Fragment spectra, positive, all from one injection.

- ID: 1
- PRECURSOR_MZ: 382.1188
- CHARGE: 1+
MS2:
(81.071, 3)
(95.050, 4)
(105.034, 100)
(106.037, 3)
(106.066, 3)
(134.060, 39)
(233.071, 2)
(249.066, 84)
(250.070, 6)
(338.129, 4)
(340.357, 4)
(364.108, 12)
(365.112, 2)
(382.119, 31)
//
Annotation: No formula scored well. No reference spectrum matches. Elutes at 3711 s.

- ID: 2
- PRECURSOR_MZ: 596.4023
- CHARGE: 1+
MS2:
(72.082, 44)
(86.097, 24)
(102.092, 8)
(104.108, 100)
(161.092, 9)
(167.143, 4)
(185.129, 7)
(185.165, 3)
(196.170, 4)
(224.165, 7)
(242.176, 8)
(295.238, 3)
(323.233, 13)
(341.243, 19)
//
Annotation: By mass alone: 161.092 C6H13N2O3+, 104.108 C5H14NO+, 102.092 C5H12NO+. No formula scored well. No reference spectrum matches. Elutes at 3711 s.

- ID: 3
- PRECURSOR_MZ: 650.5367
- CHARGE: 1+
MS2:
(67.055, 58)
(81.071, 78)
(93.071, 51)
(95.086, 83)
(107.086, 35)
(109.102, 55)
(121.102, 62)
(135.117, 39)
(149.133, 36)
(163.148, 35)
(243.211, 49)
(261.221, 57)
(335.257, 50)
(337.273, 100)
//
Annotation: By mass alone: 163.148 C12H19+, 149.133 C11H17+, 135.117 C10H15+, 121.102 C9H13+, 109.102 C8H13+, 107.086 C8H11+, 95.086 C7H11+, 93.071 C7H9+. No formula scored well. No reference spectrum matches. Elutes at 3712 s.

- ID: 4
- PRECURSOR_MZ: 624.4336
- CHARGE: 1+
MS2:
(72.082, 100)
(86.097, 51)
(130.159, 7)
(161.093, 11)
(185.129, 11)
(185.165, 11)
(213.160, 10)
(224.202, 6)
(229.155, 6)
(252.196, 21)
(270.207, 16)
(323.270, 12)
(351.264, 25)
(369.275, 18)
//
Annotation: By mass alone: 161.093 C6H13N2O3+, 130.159 C8H20N+. No formula scored well. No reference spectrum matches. Elutes at 3714 s.

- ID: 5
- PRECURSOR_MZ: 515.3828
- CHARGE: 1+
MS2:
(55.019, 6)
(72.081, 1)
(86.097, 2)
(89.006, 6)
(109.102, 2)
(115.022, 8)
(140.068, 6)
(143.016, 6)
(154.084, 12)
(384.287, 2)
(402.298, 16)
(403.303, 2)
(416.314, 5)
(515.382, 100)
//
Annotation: By mass alone: 109.102 C8H13+, 86.097 C5H12N+. No formula scored well. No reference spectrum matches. Elutes at 3715 s.

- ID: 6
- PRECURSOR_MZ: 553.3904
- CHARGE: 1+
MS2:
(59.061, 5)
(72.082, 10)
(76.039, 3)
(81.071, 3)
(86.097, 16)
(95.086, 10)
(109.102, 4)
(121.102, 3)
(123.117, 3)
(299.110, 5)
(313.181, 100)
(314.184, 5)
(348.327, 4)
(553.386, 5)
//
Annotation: By mass alone: 95.086 C7H11+, 86.097 C5H12N+. No formula scored well. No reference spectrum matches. Elutes at 3717 s.

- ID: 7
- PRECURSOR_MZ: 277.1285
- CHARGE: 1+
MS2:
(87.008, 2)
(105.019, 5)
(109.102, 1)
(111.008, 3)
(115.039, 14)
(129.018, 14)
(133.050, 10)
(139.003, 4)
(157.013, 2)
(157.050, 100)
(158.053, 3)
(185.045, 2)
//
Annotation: By mass alone: 157.050 C7H9O4+, 133.050 C5H9O4+, 129.018 C5H5O4+, 115.039 C5H7O3+. No formula scored well. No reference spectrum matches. Elutes at 3718 s.

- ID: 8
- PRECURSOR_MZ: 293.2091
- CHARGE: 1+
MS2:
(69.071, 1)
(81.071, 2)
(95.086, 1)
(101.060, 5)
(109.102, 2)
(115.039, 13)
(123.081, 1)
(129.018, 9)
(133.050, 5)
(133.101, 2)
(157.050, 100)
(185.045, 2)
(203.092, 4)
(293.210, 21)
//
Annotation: By mass alone: 133.050 C5H9O4+, 115.039 C5H7O3+. No formula scored well. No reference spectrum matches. Elutes at 3719 s.

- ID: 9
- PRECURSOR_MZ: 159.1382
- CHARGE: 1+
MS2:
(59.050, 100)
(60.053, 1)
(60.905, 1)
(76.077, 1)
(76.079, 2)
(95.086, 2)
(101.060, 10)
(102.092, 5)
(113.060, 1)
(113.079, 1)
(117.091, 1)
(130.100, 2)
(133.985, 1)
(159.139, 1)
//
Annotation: By mass alone: 102.092 C5H12NO+, 101.060 C5H9O2+. No formula scored well. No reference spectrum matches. Elutes at 3726 s.

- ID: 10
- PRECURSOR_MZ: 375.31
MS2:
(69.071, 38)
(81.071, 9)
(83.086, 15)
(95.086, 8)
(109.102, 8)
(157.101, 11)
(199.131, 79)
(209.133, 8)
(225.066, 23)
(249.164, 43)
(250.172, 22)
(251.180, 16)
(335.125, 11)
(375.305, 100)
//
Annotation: By mass alone: 157.101 C12H13+, 109.102 C8H13+, 95.086 C7H11+. No formula scored well. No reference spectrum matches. Elutes at 3727 s.

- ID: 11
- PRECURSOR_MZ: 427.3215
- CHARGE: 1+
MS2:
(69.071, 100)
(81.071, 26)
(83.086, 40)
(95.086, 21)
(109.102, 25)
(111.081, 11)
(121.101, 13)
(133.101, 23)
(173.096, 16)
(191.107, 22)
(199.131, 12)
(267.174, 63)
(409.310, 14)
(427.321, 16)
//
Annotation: By mass alone: 133.101 C10H13+, 121.101 C9H13+, 111.081 C7H11O+, 109.102 C8H13+, 95.086 C7H11+. No formula scored well. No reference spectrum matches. Elutes at 3734 s.

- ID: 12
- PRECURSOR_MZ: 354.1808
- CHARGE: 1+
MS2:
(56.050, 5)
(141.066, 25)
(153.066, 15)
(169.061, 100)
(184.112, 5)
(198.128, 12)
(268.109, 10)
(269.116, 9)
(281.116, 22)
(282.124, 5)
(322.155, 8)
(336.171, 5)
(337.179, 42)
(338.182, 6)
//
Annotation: By mass alone: 169.061 C7H9N2O3+, 153.066 C7H9N2O2+, 141.066 C6H9N2O2+. No formula scored well. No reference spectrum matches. Elutes at 3735 s.

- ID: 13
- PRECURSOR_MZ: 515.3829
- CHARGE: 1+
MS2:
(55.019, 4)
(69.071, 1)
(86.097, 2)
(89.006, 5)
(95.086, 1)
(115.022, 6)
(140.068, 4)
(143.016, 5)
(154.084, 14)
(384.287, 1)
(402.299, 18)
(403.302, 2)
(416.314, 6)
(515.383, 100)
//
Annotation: By mass alone: 95.086 C7H11+, 86.097 C5H12N+. No formula scored well. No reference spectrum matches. Elutes at 3735 s.

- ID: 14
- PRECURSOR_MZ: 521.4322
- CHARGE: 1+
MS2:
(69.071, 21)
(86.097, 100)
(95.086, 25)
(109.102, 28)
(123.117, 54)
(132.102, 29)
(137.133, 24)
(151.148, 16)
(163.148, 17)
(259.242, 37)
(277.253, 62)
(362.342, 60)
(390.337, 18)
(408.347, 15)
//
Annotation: By mass alone: 163.148 C12H19+, 151.148 C11H19+, 137.133 C10H17+, 132.102 C6H14NO2+, 123.117 C9H15+, 109.102 C8H13+, 95.086 C7H11+, 86.097 C5H12N+. No formula scored well. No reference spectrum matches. Elutes at 3738 s.

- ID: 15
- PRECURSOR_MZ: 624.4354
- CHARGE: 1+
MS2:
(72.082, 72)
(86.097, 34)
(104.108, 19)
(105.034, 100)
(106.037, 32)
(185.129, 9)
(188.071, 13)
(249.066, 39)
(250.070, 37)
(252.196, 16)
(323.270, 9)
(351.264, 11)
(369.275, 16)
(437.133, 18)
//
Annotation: By mass alone: 104.108 C5H14NO+, 86.097 C5H12N+. No formula scored well. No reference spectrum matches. Elutes at 3738 s.

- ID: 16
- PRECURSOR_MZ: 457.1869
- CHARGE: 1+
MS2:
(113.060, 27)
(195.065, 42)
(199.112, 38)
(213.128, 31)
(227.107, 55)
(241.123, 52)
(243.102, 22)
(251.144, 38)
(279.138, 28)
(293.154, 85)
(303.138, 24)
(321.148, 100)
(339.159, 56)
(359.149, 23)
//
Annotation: Reads as calcium adduct ion (CaC16H35NO11+). Elutes at 3739 s.

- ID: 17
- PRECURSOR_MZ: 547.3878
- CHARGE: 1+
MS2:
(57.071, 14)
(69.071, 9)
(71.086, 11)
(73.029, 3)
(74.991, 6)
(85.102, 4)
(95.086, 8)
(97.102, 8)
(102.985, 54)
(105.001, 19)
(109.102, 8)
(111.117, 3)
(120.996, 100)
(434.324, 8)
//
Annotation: By mass alone: 109.102 C8H13+, 97.102 C7H13+, 95.086 C7H11+. No formula scored well. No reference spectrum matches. Elutes at 3740 s.

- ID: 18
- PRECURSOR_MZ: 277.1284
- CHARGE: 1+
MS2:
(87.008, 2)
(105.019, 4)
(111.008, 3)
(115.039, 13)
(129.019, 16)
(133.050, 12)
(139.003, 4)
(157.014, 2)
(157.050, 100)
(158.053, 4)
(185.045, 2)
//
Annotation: By mass alone: 157.050 C7H9O4+, 133.050 C5H9O4+, 129.019 C5H5O4+, 115.039 C5H7O3+. No formula scored well. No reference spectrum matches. Elutes at 3743 s.

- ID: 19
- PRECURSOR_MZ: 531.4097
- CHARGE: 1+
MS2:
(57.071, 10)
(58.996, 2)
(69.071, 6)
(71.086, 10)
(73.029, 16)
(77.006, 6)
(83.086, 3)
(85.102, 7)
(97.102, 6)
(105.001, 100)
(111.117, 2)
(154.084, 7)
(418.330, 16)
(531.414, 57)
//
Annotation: By mass alone: 97.102 C7H13+. No formula scored well. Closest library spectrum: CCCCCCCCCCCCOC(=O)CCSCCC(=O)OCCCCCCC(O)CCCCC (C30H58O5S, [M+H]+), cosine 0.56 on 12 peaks; too weak to name it. Elutes at 3743 s.

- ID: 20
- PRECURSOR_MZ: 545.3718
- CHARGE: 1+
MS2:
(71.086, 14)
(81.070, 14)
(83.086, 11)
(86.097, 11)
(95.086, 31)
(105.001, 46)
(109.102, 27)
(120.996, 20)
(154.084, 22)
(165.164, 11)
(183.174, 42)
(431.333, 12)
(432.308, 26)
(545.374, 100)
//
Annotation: By mass alone: 165.164 C12H21+, 109.102 C8H13+, 95.086 C7H11+, 81.070 C6H9+. No formula scored well. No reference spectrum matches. Elutes at 3744 s.

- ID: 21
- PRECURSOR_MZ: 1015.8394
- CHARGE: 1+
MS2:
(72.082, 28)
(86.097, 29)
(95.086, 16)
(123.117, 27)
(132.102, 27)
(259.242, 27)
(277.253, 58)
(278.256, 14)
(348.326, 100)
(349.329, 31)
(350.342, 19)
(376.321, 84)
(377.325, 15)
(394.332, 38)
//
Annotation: By mass alone: 132.102 C6H14NO2+, 123.117 C9H15+, 95.086 C7H11+, 86.097 C5H12N+. No formula scored well. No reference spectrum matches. Elutes at 3745 s.

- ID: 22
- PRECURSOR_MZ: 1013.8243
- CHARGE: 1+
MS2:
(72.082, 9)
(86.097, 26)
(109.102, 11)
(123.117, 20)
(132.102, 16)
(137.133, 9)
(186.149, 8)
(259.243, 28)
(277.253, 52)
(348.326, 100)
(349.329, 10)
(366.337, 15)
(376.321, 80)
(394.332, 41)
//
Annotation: By mass alone: 137.133 C10H17+, 132.102 C6H14NO2+, 123.117 C9H15+, 109.102 C8H13+. No formula scored well. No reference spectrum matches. Elutes at 3747 s.

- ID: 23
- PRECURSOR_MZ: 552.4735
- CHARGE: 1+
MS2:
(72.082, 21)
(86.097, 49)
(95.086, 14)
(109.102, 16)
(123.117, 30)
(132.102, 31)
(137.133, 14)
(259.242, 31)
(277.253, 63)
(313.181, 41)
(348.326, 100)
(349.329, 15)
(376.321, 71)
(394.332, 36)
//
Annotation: By mass alone: 137.133 C10H17+, 132.102 C6H14NO2+, 123.117 C9H15+, 109.102 C8H13+, 95.086 C7H11+. No formula scored well. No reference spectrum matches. Elutes at 3748 s.

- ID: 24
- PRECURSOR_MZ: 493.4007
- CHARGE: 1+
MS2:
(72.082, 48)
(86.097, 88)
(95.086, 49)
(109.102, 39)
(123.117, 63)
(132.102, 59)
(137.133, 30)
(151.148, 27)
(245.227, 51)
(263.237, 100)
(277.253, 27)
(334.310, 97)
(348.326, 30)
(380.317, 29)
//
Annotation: By mass alone: 151.148 C11H19+, 137.133 C10H17+, 132.102 C6H14NO2+, 123.117 C9H15+, 109.102 C8H13+, 95.086 C7H11+. No formula scored well. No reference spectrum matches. Elutes at 3750 s.

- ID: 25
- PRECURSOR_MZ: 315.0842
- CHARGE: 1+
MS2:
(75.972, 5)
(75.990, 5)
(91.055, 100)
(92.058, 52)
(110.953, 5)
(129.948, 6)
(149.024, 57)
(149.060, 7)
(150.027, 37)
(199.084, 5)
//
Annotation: By mass alone: 91.055 C7H7+. No formula scored well. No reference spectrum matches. Elutes at 3751 s.

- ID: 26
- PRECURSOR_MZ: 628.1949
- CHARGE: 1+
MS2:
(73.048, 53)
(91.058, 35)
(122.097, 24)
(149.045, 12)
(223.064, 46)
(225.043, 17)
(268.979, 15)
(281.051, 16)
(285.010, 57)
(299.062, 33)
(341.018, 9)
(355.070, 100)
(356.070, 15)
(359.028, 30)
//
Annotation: By mass alone: 149.045 C5H9O5+, 122.097 C8H12N+. No formula scored well. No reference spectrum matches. Elutes at 3751 s.

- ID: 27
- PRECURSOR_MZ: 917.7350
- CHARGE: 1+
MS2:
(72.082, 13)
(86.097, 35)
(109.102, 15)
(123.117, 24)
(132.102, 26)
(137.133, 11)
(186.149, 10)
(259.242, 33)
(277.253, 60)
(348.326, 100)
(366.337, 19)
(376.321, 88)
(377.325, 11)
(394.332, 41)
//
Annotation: By mass alone: 137.133 C10H17+, 132.102 C6H14NO2+, 123.117 C9H15+, 109.102 C8H13+. No formula scored well. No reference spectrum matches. Elutes at 3753 s.

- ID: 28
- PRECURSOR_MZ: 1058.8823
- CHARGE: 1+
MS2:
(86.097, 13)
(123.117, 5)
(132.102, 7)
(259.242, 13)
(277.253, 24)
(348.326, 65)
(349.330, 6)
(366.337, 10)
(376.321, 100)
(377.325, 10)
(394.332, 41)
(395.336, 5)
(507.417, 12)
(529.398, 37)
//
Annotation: By mass alone: 132.102 C6H14NO2+, 123.117 C9H15+. No formula scored well. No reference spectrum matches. Elutes at 3753 s.

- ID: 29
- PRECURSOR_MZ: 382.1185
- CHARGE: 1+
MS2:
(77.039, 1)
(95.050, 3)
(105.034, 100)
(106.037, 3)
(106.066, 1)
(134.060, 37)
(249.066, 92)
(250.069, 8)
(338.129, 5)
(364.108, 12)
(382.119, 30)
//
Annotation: No formula scored well. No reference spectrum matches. Elutes at 3754 s.

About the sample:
Sample origin: Aspergillus terreus
MS platform: Q Exactive
Dataset: FAC-MS A terreus
Repository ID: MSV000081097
